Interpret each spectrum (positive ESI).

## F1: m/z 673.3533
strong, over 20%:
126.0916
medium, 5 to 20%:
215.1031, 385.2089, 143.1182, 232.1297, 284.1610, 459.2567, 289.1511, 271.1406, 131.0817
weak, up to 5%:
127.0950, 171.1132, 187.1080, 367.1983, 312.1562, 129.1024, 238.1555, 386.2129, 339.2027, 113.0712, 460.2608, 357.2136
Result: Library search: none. Formula: undetermined. Low-mass fragments fit 143.1182 C7H15N2O+, 131.0817 C5H11N2O2+, 126.0916 C7H12NO+. RT 104 s.

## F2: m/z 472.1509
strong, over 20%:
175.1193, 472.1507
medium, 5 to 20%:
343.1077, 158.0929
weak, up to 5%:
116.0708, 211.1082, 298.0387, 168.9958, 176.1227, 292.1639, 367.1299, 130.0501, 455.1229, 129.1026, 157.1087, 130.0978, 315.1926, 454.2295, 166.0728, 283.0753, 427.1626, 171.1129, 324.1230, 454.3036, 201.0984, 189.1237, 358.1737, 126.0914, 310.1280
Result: Tentative composition C20H28Cl2N5O4+. (p = 0.61). RT 104 s.
Possible structures for C20H27Cl2N5O4 [M+H]+ (probability): 0.13 N=C(N)NCCCC(NC(=O)C1CCCCC1C(=O)Nc1cc(Cl)cc(Cl)c1)C(=O)O (in silico) | 0.87 other
Assigned peaks: 158.0929 = C6H12N3O2+ | 175.1193 = C6H15N4O2+ | 343.1077 = C15H21Cl2N4O+ | 472.1507 = C20H28Cl2N5O4+ precursor

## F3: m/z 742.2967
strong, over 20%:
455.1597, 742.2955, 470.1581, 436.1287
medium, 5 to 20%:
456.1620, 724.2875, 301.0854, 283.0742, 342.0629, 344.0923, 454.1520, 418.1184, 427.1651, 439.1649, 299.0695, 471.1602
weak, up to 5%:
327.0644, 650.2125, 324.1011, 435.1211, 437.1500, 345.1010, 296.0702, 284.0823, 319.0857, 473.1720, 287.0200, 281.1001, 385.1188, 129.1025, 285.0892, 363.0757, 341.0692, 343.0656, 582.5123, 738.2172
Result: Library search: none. Formula candidates: C37H45FN3O12+ (score 0.80, explains 100%); C40H44N3O11+ (score 0.15, explains 100%). The first would be C37H44FN3O12 as [M+H]+. If C37H45FN3O12+: fragment formulas: 724.2875 C37H43FN3O11+, 436.1287 C23H19FN3O5+, 418.1184 C23H17FN3O4+, 342.0629 C14H13FNO8+, 327.0644 C21H11O4+, 324.1011 C22H14NO2+, 301.0854 C20H13O3+, 299.0695 C20H11O3+. Neutral losses: H2O to 724.2875. RT 105 s.

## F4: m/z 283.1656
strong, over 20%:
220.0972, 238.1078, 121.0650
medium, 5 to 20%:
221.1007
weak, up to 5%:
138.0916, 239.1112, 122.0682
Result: The ion is C14H23N2O4+. Likely class: Carboxylic acids and derivatives. This scan alone may not settle the call. (p = 0.94). RT 113 s.
Assigned peaks: 121.0650 = C8H9O+ | 220.0972 = C12H14NO3+ (C2H9NO lost) | 238.1078 = C12H16NO4+ (C2H7N lost)

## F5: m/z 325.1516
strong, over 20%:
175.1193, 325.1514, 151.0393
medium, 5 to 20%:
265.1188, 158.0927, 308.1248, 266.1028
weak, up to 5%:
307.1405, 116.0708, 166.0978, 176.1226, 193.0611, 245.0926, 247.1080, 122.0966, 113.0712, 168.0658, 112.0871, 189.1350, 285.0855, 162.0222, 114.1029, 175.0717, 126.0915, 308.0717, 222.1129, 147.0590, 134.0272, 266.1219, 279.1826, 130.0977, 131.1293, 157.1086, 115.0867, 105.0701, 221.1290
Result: Ion C14H21N4O5+, likely [M+H]+ of C14H20N4O5; structure open. (p = 0.72). RT 114 s.
Assigned peaks: 151.0393 = C8H7O3+ | 158.0927 = C6H12N3O2+ | 175.1193 = C6H15N4O2+ | 265.1188 = C13H17N2O4+ (CH4N2O lost) | 266.1028 = C13H16NO5+ (CH5N3 lost) | 307.1405 = C14H19N4O4+ (H2O lost) | 308.1248 = C14H18N3O5+ (NH3 lost) | 325.1514 = C14H21N4O5+ precursor

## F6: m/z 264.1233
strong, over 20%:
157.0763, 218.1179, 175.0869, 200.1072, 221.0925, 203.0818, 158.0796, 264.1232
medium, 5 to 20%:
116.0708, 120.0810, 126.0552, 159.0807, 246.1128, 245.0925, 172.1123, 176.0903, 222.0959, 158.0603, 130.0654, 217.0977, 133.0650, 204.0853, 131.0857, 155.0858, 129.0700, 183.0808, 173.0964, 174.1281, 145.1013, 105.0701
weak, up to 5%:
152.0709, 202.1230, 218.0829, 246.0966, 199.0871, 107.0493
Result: Tentative composition C14H18NO4+. Some main peaks are unassigned, so the spectrum may be mixed. RT 120 s.

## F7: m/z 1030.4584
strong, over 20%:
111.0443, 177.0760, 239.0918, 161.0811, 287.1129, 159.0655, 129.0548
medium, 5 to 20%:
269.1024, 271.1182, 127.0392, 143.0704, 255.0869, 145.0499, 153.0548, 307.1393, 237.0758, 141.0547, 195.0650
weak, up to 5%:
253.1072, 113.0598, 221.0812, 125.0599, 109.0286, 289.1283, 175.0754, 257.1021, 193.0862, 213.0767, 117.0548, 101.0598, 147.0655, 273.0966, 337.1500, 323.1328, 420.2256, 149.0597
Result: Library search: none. Formula: undetermined. Low-mass fragments fit 153.0548 C8H9O3+, 143.0704 C7H11O3+, 141.0547 C7H9O3+, 129.0548 C6H9O3+, 127.0392 C6H7O3+, 111.0443 C6H7O2+. RT 122 s.

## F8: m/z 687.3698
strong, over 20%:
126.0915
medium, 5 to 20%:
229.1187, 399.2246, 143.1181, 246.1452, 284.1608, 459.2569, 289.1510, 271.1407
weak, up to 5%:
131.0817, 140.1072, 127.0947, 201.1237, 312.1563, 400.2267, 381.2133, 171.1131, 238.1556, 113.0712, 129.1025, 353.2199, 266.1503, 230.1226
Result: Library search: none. Formula: undetermined. Low-mass fragments fit 143.1181 C7H15N2O+, 126.0915 C7H12NO+. RT 123 s.

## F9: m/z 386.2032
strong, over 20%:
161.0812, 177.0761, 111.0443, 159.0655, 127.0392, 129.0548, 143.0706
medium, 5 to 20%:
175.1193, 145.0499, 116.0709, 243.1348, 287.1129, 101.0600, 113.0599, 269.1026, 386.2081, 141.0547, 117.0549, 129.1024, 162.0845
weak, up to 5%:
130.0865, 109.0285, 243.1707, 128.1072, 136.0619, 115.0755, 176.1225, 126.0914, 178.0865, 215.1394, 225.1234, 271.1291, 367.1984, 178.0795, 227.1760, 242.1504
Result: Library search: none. Formula candidates: C15H32NO10+ (score 0.29, explains 86%); C16H28N5O6+ (score 0.18, explains 97%). Low-mass fragments fit 143.0706 C7H11O3+, 141.0547 C7H9O3+, 129.1024 C6H13N2O+, 129.0548 C6H9O3+, 127.0392 C6H7O3+, 117.0549 C5H9O3+, 116.0709 C5H10NO2+, 113.0599 C6H9O2+, 111.0443 C6H7O2+, 101.0600 C5H9O2+. RT 125 s.

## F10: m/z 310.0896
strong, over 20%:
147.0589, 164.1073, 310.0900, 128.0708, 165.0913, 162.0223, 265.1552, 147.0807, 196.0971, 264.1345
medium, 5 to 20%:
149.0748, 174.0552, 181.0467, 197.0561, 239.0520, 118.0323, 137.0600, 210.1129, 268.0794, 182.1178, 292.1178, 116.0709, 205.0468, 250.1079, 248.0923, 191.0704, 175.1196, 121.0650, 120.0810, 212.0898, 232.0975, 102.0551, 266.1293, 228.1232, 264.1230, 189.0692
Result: Ion C10H20N3O4S2+, likely [M+H]+ of C10H19N3O4S2; structure open. This scan alone may not settle the call. (p = 0.74). RT 126 s.
Possible structures for C10H19N3O4S2 [M+H]+ (probability): 0.10 CC(=O)NC(CSSCCNC(=O)CCN)C(=O)O (in silico) | 0.90 other
Assigned peaks: 102.0551 = C4H8NO2+ | 116.0709 = C5H10NO2+ | 118.0323 = C4H8NOS+ | 120.0810 = C8H10N+ | 121.0650 = C8H9O+ | 128.0708 = C6H10NO2+ | 137.0600 = C8H9O2+ | 147.0589 = C5H11N2OS+ | 149.0748 = C5H13N2OS+ | 162.0223 = C5H8NO3S+ | 164.1073 = C10H14NO+ | 181.0467 = C5H13N2OS2+ | 189.0692 = C7H13N2O2S+ | 196.0971 = C10H14NO3+ | 205.0468 = C7H13N2OS2+ | 239.0520 = C7H15N2O3S2+ (C3H5NO lost) | 268.0794 = C8H18N3O3S2+ (C2H2O lost) | 310.0900 = C10H20N3O4S2+ precursor

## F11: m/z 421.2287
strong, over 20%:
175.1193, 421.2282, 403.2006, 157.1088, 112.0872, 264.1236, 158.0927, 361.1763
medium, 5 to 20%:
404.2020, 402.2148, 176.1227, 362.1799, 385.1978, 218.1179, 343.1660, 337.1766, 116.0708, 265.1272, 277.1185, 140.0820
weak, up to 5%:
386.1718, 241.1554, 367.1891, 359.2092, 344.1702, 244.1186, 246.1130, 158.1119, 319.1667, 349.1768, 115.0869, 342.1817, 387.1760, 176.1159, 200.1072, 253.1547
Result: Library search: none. Formula candidates: C17H33N4O8+ (score 0.63, explains 67%). If C17H33N4O8+: main product ions: 404.2020 C17H30N3O8+, 362.1799 C16H28NO8+, 277.1185 C14H17N2O4+, 264.1236 C14H18NO4+, 241.1554 C12H21N2O3+, 218.1179 C13H16NO2+, 175.1193 C6H15N4O2+, 158.0927 C6H12N3O2+, 157.1088 C6H13N4O+, 140.0820 C6H10N3O+, 116.0708 C5H10NO2+, 112.0872 C5H10N3+. Neutral losses: NH3 to 404.2020. RT 127 s.

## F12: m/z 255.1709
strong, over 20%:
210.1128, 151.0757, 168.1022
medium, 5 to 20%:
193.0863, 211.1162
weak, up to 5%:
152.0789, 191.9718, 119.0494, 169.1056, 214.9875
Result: Ion C13H23N2O3+, likely [M+NH4]+ of C13H19NO3; structure open. (p = 0.84). RT 134 s.
Possible structures for C13H19NO3 [M+NH4]+ (probability): 0.15 CCCC(=O)NCCc1ccc(O)c(OC)c1 (in silico) | 0.06 COc1cc(CCNC(=O)C(C)C)ccc1O (in silico) | 0.79 other
Assigned peaks: 151.0757 = C9H11O2+ | 168.1022 = C9H14NO2+ (C4H9NO lost) | 210.1128 = C11H16NO3+ (C2H7N lost)

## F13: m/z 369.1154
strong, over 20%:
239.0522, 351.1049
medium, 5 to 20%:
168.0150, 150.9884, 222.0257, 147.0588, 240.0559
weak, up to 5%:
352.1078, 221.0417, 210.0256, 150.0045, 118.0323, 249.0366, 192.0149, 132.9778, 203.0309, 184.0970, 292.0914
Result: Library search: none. Formula candidates: C13H25N2O6S2+ (score 0.28, explains 96%). Neutral losses: H2O to 351.1049. RT 135 s.

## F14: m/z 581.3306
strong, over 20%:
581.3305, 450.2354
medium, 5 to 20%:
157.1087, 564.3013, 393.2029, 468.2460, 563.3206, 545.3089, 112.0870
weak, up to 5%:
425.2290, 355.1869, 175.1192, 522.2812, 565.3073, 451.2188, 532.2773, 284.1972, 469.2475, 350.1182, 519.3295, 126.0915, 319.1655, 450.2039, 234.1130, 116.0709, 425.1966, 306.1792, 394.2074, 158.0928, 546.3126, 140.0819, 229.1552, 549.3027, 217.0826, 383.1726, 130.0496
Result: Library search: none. Formula candidates: C30H46N4NaO6+ (score 0.57, explains 97%). The first would be C30H46N4O6 as [M+Na]+. If C30H46N4NaO6+: assigned ions: 564.3013 C30H43N3NaO6+, 563.3206 C30H44N4NaO5+, 549.3027 C29H42N4NaO5+, 522.2812 C29H41NNaO6+, 519.3295 C29H44N4NaO3+, 468.2460 C24H35N3NaO5+, 451.2188 C24H32N2NaO5+, 450.2354 C24H33N3NaO4+, 425.2290 C24H34NaO5+, 425.1966 C25H29O6+, 383.1726 C20H23N4O4+, 306.1792 C14H25N3NaO3+, 234.1130 C13H16NO3+, 175.1192 C6H15N4O2+, 158.0928 C6H12N3O2+, 157.1087 C6H13N4O+, 140.0819 C6H10N3O+, 130.0496 C5H8NO3+, 126.0915 C7H12NO+, 116.0709 C5H10NO2+, 112.0870 C5H10N3+. Neutral losses: H2O to 563.3206, 2 H2O to 545.3089. RT 136 s.

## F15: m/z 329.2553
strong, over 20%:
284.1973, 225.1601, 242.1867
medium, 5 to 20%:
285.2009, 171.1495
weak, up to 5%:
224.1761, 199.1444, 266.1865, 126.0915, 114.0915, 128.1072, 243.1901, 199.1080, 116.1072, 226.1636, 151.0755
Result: Tentative composition C16H33N4O3+. (p = 0.51). RT 139 s.
Assigned peaks: 171.1495 = C9H19N2O+ | 225.1601 = C12H21N2O2+ | 242.1867 = C12H24N3O2+ (C4H9NO lost) | 284.1973 = C14H26N3O3+ (C2H7N lost)

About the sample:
Source: Streptomyces sp.
MS platform: Q Exactive
Material: culture extract
Time: 14 days
Method: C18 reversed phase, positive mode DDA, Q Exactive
Medium: ISP-2 agar
Extract: methanol
Dataset: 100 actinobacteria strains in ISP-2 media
